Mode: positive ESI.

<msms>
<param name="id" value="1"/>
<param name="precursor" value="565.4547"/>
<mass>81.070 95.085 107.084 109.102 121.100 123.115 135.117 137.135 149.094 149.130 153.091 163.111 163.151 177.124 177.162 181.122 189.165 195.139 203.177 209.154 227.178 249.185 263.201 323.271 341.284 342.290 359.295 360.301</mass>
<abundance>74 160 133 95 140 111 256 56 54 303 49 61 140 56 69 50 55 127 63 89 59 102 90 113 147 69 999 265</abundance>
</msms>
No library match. Formula: undetermined. By mass alone: 135.117 C10H15+, 95.085 C7H11+, 81.070 C6H9+. RT 5.2 min.

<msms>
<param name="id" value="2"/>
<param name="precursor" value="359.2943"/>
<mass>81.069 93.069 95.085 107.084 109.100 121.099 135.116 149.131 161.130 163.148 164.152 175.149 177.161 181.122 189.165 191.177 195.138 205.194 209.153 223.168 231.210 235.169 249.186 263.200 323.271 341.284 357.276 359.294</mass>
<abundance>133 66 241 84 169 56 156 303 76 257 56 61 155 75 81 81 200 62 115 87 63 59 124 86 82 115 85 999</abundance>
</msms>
Assigned ions: 195.138 C12H19O2+, 163.148 C12H19+, 149.131 C11H17+, 135.116 C10H15+, 109.100 C8H13+, 95.085 C7H11+. [M+H-H2O]+ of C24H40O3; best candidate, uncertain: Lithocholic acid, CC(CCC(=O)O)C1CCC2C3CCC4CC(O)CCC4(C)C3CCC12C. Likely class: Steroids and steroid derivatives. (p = 0.52). RT 5.1 min.
Ranked candidates for C24H40O3 [M+H-H2O]+: Lithocholic acid, CC(CCC(=O)O)C1CCC2C3CCC4CC(O)CCC4(C)C3CCC12C (52%); CC(CCC(=O)O)C1CCC2C3CCC4(O)CCCCC4(C)C3CCC12C (4%); CC(CCC(=O)O)C1CCC2C3CCC4CCCC(O)C4(C)C3CCC12C (4%); something else (40%)

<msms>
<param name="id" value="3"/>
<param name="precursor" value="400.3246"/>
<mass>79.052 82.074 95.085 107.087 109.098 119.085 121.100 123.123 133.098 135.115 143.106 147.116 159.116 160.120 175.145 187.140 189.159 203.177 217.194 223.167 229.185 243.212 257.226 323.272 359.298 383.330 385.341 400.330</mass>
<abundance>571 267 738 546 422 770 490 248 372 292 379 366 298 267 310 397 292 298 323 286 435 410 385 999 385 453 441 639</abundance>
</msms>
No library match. Formula: undetermined. By mass alone: 121.100 C9H13+, 119.085 C9H11+, 95.085 C7H11+. RT 5.1 min.

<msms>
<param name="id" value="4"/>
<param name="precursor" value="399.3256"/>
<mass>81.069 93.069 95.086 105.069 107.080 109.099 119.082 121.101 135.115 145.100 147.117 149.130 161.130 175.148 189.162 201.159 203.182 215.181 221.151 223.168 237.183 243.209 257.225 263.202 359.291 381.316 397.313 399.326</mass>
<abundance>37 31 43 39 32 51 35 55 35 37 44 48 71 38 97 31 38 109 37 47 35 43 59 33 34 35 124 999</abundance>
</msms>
Main product ions: 257.225 C19H29+, 243.209 C18H27+, 223.168 C14H23O2+, 147.117 C11H15+, 121.101 C9H13+, 95.086 C7H11+. Composition C27H43O2+; not identified further. RT 5.1 min.

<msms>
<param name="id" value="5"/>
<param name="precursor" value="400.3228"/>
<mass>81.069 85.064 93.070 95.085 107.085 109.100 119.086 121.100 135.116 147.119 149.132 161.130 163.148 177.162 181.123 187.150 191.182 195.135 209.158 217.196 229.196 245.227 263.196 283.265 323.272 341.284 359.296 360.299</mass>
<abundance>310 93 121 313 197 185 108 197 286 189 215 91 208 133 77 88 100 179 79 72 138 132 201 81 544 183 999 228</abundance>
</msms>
Assigned ions: 323.272 C24H35+, 95.085 C7H11+, 81.069 C6H9+. Composition C26H42NO2+; not identified further. Likely class: Steroids and steroid derivatives. (p = 0.97). RT 5.2 min.

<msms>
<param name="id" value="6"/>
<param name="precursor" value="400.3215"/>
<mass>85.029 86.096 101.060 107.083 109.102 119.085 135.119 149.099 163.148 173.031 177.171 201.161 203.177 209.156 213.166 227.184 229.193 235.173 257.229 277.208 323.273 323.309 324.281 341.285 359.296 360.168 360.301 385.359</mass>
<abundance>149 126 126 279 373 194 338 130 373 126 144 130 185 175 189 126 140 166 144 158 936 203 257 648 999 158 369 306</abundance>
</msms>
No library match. Formula: undetermined. By mass alone: 163.148 C12H19+, 119.085 C9H11+, 86.096 C5H12N+. RT 5.1 min.

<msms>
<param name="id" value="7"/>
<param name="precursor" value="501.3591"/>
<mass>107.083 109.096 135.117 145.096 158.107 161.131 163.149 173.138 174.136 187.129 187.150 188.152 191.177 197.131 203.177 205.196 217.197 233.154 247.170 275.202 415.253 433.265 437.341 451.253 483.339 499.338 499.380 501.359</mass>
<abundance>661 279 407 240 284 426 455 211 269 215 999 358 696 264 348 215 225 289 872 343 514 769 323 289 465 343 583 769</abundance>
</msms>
Tentative composition C31H49O5+. A better scan would help confirm this. Some main peaks are unassigned, so the spectrum may be mixed. RT 5.1 min.

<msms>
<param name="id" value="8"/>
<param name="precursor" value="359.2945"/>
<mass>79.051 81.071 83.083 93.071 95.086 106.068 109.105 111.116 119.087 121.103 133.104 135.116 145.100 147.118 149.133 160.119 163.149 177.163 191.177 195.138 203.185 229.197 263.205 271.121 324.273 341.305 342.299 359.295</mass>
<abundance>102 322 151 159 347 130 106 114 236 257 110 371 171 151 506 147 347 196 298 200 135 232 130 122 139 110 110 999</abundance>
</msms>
Assigned ions: 149.133 C11H17+, 135.116 C10H15+. Composition C24H39O2+; not identified further. RT 5.1 min.

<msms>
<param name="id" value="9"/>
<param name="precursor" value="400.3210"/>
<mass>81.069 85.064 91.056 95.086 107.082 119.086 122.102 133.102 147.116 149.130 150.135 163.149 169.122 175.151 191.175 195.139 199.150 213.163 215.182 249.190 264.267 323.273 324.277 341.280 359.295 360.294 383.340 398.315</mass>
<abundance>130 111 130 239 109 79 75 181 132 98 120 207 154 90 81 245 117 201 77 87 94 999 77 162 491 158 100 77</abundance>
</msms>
Main product ions: 359.295 C24H39O2+, 323.273 C24H35+, 213.163 C16H21+. Tentative composition C26H42NO2+. (p = 0.80). RT 5.0 min.

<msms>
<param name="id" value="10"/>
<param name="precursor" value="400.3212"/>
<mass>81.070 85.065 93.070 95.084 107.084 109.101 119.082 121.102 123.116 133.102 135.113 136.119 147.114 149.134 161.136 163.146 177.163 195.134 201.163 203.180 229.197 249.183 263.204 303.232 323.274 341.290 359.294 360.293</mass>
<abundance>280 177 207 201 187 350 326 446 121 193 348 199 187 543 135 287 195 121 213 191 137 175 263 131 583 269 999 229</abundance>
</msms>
Tentative composition C26H42NO2+. A better scan would help confirm this. RT 5.2 min.

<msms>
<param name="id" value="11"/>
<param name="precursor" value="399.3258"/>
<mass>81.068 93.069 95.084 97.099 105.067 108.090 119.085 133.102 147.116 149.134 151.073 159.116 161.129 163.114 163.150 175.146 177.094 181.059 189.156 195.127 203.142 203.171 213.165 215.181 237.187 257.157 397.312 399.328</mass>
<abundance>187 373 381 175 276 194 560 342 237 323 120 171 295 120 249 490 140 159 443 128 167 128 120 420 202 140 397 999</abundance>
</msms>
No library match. Formula: undetermined. By mass alone: 147.116 C11H15+, 119.085 C9H11+, 93.069 C7H9+. RT 5.1 min.

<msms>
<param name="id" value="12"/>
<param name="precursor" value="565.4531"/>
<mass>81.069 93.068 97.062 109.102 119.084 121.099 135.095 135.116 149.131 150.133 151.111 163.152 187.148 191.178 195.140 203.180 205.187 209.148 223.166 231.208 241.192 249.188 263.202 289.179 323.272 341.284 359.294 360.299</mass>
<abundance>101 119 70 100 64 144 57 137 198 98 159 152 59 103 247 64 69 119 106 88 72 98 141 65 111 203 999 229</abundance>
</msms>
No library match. Formula: undetermined. By mass alone: 135.116 C10H15+, 81.069 C6H9+. RT 5.0 min.

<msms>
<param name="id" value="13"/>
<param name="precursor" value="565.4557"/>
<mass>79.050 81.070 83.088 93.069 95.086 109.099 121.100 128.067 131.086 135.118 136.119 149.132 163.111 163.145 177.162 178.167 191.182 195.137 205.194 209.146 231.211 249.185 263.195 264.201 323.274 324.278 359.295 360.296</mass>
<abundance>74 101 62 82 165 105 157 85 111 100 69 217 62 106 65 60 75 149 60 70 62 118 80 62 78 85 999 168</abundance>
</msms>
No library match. Formula: undetermined. By mass alone: 149.132 C11H17+, 121.100 C9H13+, 95.086 C7H11+. RT 5.2 min.

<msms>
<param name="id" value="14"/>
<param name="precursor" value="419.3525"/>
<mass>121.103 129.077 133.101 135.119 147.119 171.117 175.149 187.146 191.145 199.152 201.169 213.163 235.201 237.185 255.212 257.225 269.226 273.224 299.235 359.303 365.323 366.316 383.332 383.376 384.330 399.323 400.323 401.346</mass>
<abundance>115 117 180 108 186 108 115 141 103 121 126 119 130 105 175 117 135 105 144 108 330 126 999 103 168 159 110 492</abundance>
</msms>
Peaks explained: 213.163 C16H21+, 133.101 C10H13+. Composition C27H47O3+; not identified further. RT 5.1 min.

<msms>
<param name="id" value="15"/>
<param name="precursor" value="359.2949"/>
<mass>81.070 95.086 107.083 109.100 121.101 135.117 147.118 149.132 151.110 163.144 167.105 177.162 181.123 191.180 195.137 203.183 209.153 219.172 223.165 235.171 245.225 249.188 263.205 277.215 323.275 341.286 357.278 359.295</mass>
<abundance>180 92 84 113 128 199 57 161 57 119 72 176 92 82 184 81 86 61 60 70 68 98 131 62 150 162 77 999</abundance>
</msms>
Peaks explained: 195.137 C12H19O2+, 177.162 C13H21+, 149.132 C11H17+, 135.117 C10H15+, 121.101 C9H13+, 81.070 C6H9+. Tentatively Lithocholic acid, CC(CCC(=O)O)C1CCC2C3CCC4CC(O)CCC4(C)C3CCC12C or a related isomer (C24H40O3, [M+H-H2O]+). RT 5.1 min.
